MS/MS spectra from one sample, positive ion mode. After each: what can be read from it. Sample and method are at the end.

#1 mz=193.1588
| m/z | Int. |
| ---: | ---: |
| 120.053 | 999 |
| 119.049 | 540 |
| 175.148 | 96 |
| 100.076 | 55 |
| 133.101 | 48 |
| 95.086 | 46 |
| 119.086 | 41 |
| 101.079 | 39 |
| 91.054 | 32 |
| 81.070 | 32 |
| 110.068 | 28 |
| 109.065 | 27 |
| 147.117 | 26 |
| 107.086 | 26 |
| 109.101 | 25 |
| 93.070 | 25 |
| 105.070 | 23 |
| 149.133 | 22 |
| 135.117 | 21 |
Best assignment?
Ion formula C13H21O+; adduct and structure open. May be an in-source fragment. Much of the strong signal is not assigned to this ion. tR 498 s.

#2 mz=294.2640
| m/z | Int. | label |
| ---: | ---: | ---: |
| 249.206 | 999 | C13H29O4+ loss of C2H7N |
| 173.154 | 932 |  |
| 171.138 | 712 |  |
| 115.112 | 667 | C7H15O+ |
| 117.091 | 325 | C6H13O2+ |
| 99.044 | 267 | C5H7O2+ |
| 81.070 | 267 | C6H9+ |
| 93.070 | 255 | C7H9+ |
| 95.085 | 252 | C7H11+ |
| 107.086 | 239 | C8H11+ |
| 157.050 | 206 |  |
| 154.123 | 203 | C9H16NO+ |
| 259.172 | 199 |  |
| 259.132 | 171 |  |
| 277.146 | 168 |  |
| 119.086 | 168 | C9H11+ |
| 161.096 | 168 |  |
| 121.101 | 163 | C9H13+ |
| 276.199 | 151 |  |
| 123.081 | 148 | C8H11O+ |
| 105.070 | 146 | C8H9+ |
| 159.117 | 137 |  |
| 79.054 | 136 | C6H7+ |
| 99.081 | 135 | C6H11O+ |
| 231.138 | 128 |  |
| 149.096 | 127 |  |
| 135.080 | 122 |  |
| 213.149 | 121 |  |
| 97.101 | 113 | C7H13+ |
| 137.096 | 111 | C9H13O+ |
| 109.102 | 111 | C8H13+ |
| 91.055 | 109 | C7H7+ |
| 97.065 | 107 | C6H9O+ |
| 85.065 | 105 | C5H9O+ |
| 133.101 | 103 | C10H13+ |
| 147.117 | 101 | C11H15+ |
Which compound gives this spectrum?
Ion formula probably C15H36NO4+. Confidence 0.88. tR 494 s.

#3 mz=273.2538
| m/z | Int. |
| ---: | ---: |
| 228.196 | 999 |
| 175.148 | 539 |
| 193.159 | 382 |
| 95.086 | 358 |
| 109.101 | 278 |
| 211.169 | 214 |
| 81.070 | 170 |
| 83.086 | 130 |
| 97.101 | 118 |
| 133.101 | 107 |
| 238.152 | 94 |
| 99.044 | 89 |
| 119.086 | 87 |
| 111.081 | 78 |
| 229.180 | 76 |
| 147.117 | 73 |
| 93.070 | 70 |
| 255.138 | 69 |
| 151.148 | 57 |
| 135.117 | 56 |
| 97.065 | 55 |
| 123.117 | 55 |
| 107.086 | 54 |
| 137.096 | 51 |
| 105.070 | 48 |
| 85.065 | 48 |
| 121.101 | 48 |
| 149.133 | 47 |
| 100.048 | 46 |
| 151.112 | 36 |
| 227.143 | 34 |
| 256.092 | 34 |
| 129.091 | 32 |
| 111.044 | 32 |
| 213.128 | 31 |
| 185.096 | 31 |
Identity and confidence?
Neutral losses: C2H7N to 228.196. Fragments with one fitting formula: 151.148 C11H19+, 123.117 C9H15+, 109.101 C8H13+, 97.101 C7H13+, 95.086 C7H11+, 83.086 C6H11+, 81.070 C6H9+. Tentative formulas, best first: C15H33N2O2+ 0.11. tR 497 s.

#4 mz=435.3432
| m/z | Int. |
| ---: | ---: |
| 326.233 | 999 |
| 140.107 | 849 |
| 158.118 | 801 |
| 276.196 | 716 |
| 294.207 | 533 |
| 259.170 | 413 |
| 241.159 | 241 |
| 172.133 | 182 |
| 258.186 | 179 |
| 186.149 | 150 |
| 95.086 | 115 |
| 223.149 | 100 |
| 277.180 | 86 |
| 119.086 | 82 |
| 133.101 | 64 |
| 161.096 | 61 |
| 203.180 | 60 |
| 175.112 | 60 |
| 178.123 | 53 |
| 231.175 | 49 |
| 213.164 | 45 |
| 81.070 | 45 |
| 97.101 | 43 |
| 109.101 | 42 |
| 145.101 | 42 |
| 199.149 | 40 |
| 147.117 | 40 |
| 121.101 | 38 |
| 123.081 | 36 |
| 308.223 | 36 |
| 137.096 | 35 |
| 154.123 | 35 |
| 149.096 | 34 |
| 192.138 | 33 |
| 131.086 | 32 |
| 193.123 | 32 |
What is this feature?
Fragments with one fitting formula: 172.133 C9H18NO2+, 158.118 C8H16NO2+, 140.107 C8H14NO+, 133.101 C10H13+, 119.086 C9H11+, 95.086 C7H11+. tR 499 s.

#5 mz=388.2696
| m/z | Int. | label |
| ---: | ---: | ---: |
| 277.044 | 999 |  |
| 153.091 | 628 | C9H13O2+ |
| 171.102 | 442 | C9H15O3+ |
| 181.122 | 398 | C11H17O2+ |
| 107.086 | 279 | C8H11+ |
| 123.081 | 230 | C8H11O+ |
| 172.133 | 174 | C9H18NO2+ |
| 95.086 | 173 | C7H11+ |
| 85.065 | 156 | C5H9O+ |
| 164.107 | 156 | C10H14NO+ |
| 109.102 | 148 | C8H13+ |
| 111.080 | 144 | C7H11O+ |
| 121.101 | 141 | C9H13+ |
| 154.123 | 135 | C9H16NO+ |
| 137.096 | 127 | C9H13O+ |
| 123.117 | 127 | C9H15+ |
| 163.112 | 114 | C11H15O+ |
| 145.101 | 114 | C11H13+ |
| 155.126 | 109 |  |
| 199.133 | 107 | C11H19O3+ |
| 105.070 | 106 | C8H9+ |
| 93.070 | 101 | C7H9+ |
| 99.044 | 101 | C5H7O2+ |
| 109.065 | 100 | C7H9O+ |
| 79.055 | 100 | C6H7+ |
| 113.060 | 96 | C6H9O2+ |
| 81.070 | 89 | C6H9+ |
| 99.081 | 89 | C6H11O+ |
| 167.107 | 87 | C10H15O2+ |
| 135.080 | 86 | C9H11O+ |
| 97.065 | 85 | C6H9O+ |
| 151.112 | 83 | C10H15O+ |
| 199.097 | 82 | C10H15O4+ |
| 173.135 | 78 |  |
| 95.049 | 78 | C6H7O+ |
| 371.188 | 77 |  |
Best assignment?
Ion C20H38NO6+, likely [M+NH4]+ of C20H34O6; structure open. This scan alone may not settle the call. Confidence 0.85. tR 506 s.

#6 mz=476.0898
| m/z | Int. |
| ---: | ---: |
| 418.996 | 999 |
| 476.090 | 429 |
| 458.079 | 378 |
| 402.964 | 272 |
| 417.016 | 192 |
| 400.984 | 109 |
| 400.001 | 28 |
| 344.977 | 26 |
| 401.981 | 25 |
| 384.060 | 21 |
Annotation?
Neutral losses: H2O to 458.079, C3H9N to 417.016. tR 496 s.

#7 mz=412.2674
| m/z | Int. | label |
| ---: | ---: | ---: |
| 348.215 | 999 |  |
| 380.241 | 798 | C19H35NNaO5+ loss of CH4O |
| 412.268 | 556 | C20H39NNaO6+ precursor |
| 167.107 | 130 | C10H15O2+ |
| 85.065 | 88 | C5H9O+ |
| 240.157 | 32 |  |
| 107.086 | 31 |  |
| 180.100 | 28 |  |
| 123.081 | 28 |  |
| 219.139 | 26 |  |
| 149.096 | 26 |  |
| 185.118 | 26 |  |
| 149.060 | 22 |  |
| 121.101 | 21 |  |
Identity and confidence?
Ion formula probably C20H39NNaO6+. Another ion of the same compound would help confirm this. Confidence 0.61. tR 498 s.

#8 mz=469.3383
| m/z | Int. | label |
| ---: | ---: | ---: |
| 217.162 | 999 | C12H25OS+ |
| 235.173 | 337 | C12H27O2S+ |
| 161.100 | 247 | C8H17OS+ |
| 145.105 | 56 | C8H17S+ |
| 87.026 | 27 |  |
Which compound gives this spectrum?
Ion formula probably C24H53O4S2+. Confidence 0.55. tR 492 s.

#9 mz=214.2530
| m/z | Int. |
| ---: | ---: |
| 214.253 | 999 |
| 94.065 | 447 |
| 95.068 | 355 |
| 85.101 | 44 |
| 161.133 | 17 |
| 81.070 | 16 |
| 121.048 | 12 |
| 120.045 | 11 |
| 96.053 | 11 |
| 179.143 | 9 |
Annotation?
Ion formula C14H32N+; adduct and structure open. tR 503 s.

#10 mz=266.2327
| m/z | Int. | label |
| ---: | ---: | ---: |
| 173.154 | 999 | C10H21O2+ loss of C3H11NO2 |
| 115.112 | 769 | C7H15O+ |
| 249.206 | 657 | C13H29O4+ loss of NH3 |
| 117.091 | 395 | C6H13O2+ |
| 137.060 | 186 |  |
| 173.081 | 154 |  |
| 155.070 | 100 |  |
| 97.101 | 79 | C7H13+ |
| 109.065 | 38 |  |
| 101.096 | 38 |  |
| 81.070 | 38 |  |
| 249.112 | 37 |  |
| 127.076 | 34 |  |
| 111.044 | 29 |  |
| 248.167 | 20 |  |
What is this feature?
[M+NH4]+ of C13H28O4; best candidate, uncertain: Tri(propylene glycol) butyl ether, CCCCOCC(C)OCC(C)OCC(C)O. Likely class: Organooxygen compounds. Confidence 0.69. tR 493 s.
Possible structures for C13H28O4 [M+NH4]+ (probability): Tri(propylene glycol) butyl ether, CCCCOCC(C)OCC(C)OCC(C)O (69%) | 3-[3-(3-butoxypropoxy)propoxy]propan-1-ol, CCCCOCCCOCCCOCCCO (8%) | none of these (23%)

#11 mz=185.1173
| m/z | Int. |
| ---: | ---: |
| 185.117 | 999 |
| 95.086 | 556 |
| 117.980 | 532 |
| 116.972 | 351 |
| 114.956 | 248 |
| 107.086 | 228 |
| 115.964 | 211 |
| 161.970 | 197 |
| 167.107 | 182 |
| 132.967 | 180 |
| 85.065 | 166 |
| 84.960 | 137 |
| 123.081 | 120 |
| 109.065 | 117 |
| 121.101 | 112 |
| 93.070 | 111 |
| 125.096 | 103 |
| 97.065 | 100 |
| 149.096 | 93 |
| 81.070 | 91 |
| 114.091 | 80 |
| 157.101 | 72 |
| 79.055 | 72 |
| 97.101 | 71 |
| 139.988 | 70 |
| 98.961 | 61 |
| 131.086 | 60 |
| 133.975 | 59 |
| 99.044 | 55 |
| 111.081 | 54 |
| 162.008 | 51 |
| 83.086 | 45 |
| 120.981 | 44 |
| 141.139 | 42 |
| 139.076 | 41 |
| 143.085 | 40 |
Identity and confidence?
Ion formula C10H17O3+; adduct and structure open. tR 507 s.

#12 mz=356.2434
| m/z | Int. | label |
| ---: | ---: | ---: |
| 112.076 | 999 | C6H10NO+ |
| 130.086 | 561 | C6H12NO2+ |
| 320.222 | 143 | C19H30NO3+ loss of 2 H2O |
| 140.107 | 100 | C8H14NO+ |
| 339.181 | 96 |  |
| 321.170 | 90 |  |
| 95.086 | 89 | C7H11+ |
| 175.112 | 88 | C12H15O+ |
| 151.076 | 83 | C9H11O2+ |
| 107.086 | 77 | C8H11+ |
| 93.070 | 71 | C7H9+ |
| 303.159 | 71 |  |
| 135.080 | 63 | C9H11O+ |
| 265.108 | 61 |  |
| 303.196 | 58 | C19H27O3+ loss of 2 H2O + NH3 |
| 167.107 | 57 | C10H15O2+ |
| 193.123 | 56 | C12H17O2+ |
| 109.101 | 56 | C8H13+ |
| 85.065 | 55 | C5H9O+ |
| 81.070 | 55 | C6H9+ |
| 105.070 | 54 | C8H9+ |
| 121.101 | 52 | C9H13+ |
| 123.081 | 52 | C8H11O+ |
| 84.081 | 51 | C5H10N+ |
| 321.206 | 49 | C19H29O4+ loss of H2O + NH3 |
| 113.060 | 48 | C6H9O2+ |
| 95.049 | 47 | C6H7O+ |
| 153.091 | 46 | C9H13O2+ |
| 147.117 | 46 | C11H15+ |
| 109.065 | 45 | C7H9O+ |
| 149.096 | 45 | C10H13O+ |
| 133.101 | 44 | C10H13+ |
| 119.086 | 41 | C9H11+ |
| 293.175 | 40 | C17H25O4+ loss of C2H9NO |
| 154.123 | 39 |  |
| 275.165 | 38 |  |
What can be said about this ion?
Ion C19H34NO5+, likely [M+H]+ of C19H33NO5; structure open. Confidence 0.87. tR 501 s.

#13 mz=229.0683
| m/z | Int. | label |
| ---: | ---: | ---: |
| 212.066 | 999 | C14H12S+• |
| 229.068 | 735 | C14H13OS+ precursor |
| 176.152 | 200 |  |
| 95.086 | 175 |  |
| 96.089 | 162 |  |
| 110.105 | 119 |  |
| 109.101 | 107 |  |
| 81.070 | 88 | C6H9+ |
| 194.162 | 85 |  |
| 83.086 | 75 |  |
| 82.073 | 58 |  |
| 84.089 | 54 |  |
| 97.101 | 48 |  |
| 134.105 | 44 |  |
| 98.105 | 41 |  |
| 212.173 | 35 |  |
| 120.089 | 33 |  |
| 119.086 | 32 |  |
| 183.117 | 30 |  |
| 152.152 | 29 |  |
| 148.120 | 28 |  |
| 133.101 | 28 |  |
| 144.044 | 28 |  |
| 169.101 | 27 |  |
| 211.058 | 26 |  |
| 93.070 | 23 |  |
| 94.073 | 23 |  |
| 214.045 | 23 |  |
| 97.065 | 21 |  |
| 138.100 | 20 |  |
| 211.112 | 20 |  |
Which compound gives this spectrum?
Ion formula probably C14H13OS+. Confidence 0.65. tR 504 s.

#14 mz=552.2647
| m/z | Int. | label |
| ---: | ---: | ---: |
| 155.070 | 999 | C8H11O3+ |
| 87.044 | 399 | C4H7O2+ |
| 259.118 | 300 | C12H19O6+ |
| 173.081 | 254 | C8H13O4+ |
| 345.155 | 133 | C16H25O8+ |
| 191.092 | 122 | C8H15O5+ |
| 241.107 | 100 | C12H17O5+ |
| 277.128 | 95 | C12H21O7+ |
| 105.055 | 78 | C4H9O3+ |
| 89.060 | 70 | C4H9O2+ |
| 363.167 | 64 |  |
| 133.086 | 61 | C6H13O3+ from *C(C)OC(=O)CC(C)O |
| 99.044 | 36 |  |
| 107.086 | 35 |  |
| 449.204 | 27 |  |
| 81.070 | 26 |  |
| 431.193 | 25 |  |
| 135.080 | 22 |  |
Best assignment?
Likely CC(O)CC(=O)OC(C)CC(=O)OC(C)CC(=O)OC(C)CC(=O)OC(C)CC(=O)OC(C)CC(=O)O (C24H38O13, [M+NH4]+). Likely class: Carboxylic acids and derivatives. Confidence 0.76. tR 492 s.
Possible structures for C24H38O13 [M+NH4]+ (probability): CC(O)CC(=O)OC(C)CC(=O)OC(C)CC(=O)OC(C)CC(=O)OC(C)CC(=O)OC(C)CC(=O)O (76%) | none of these (24%)

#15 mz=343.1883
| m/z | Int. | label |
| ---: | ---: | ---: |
| 243.100 | 999 | C8H20O6P+ |
| 98.984 | 875 | H4O4P+ |
| 143.011 | 799 | C2H8O5P+ |
| 83.086 | 452 | C6H11+ |
| 101.096 | 435 | C6H13O+ |
| 125.000 | 292 | C2H6O4P+ |
| 343.189 | 278 | C14H32O7P+ precursor |
| 199.073 | 268 | C6H16O5P+ |
| 311.197 | 230 |  |
| 325.213 | 149 |  |
| 89.060 | 116 | C4H9O2+ |
| 186.149 | 101 |  |
| 95.086 | 84 | C7H11+ |
| 187.037 | 83 | C4H12O6P+ |
| 153.092 | 75 | C9H13O2+ |
| 197.128 | 69 |  |
| 225.124 | 68 |  |
| 109.101 | 60 | C8H13+ |
| 255.171 | 60 |  |
| 107.086 | 59 | C8H11+ |
| 169.026 | 57 | C4H10O5P+ |
| 137.096 | 53 | C9H13O+ |
| 157.102 | 48 | C12H13+ |
| 293.187 | 46 |  |
| 121.101 | 45 | C9H13+ |
| 93.070 | 45 | C7H9+ |
| 241.155 | 45 |  |
| 95.049 | 44 | C6H7O+ |
| 81.070 | 44 | C6H9+ |
| 155.107 | 42 | C9H15O2+ |
| 149.096 | 42 | C10H13O+ |
| 154.123 | 42 |  |
| 299.163 | 41 | C12H28O6P+ loss of C2H4O |
| 133.101 | 41 | C10H13+ |
| 109.065 | 40 | C7H9O+ |
| 225.089 | 39 |  |
Annotation?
[M+H]+ of C14H31O7P; best candidate, uncertain: bis(2-butoxyethyl) 2-hydroxyethyl phosphate, CCCCOCCOP(=O)(OCCO)OCCOCCCC. Likely class: Organic phosphoric acids and derivatives. Confidence 0.61. tR 499 s.
Possible structures for C14H31O7P [M+H]+ (probability): bis(2-butoxyethyl) 2-hydroxyethyl phosphate, CCCCOCCOP(=O)(OCCO)OCCOCCCC (61%) | CCCCOCCOCCOP(=O)(O)OCCOCCCC (in silico) (5%) | none of these (34%)

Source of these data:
Source given for the study: environmental samples
MS platform: Q Exactive
Study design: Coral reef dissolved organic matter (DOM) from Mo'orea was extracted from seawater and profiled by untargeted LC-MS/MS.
Sample: method: Q Exactive LC-MS/MS, PPL extract; material: seawater DOM (PPL extract); setting: coral reef, Mo'orea
Dataset: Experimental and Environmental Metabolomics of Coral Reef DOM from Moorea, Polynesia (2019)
